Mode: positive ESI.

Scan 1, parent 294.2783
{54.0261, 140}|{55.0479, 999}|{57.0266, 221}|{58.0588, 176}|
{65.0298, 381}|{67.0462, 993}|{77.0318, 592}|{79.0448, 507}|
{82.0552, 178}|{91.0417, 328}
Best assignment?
Composition C19H36NO+; not identified further. A better scan would help confirm this. Some main peaks are unassigned, so the spectrum may be mixed. Retention time: 115 s.

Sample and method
Sample origin: Antarctic bacteria
MS platform: Agilent QTOF
Preparation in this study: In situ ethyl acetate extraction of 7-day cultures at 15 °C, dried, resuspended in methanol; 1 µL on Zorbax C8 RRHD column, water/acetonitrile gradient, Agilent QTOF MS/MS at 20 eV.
Medium: IMA
Treatment: lipopolysaccharide (LPS)
Title: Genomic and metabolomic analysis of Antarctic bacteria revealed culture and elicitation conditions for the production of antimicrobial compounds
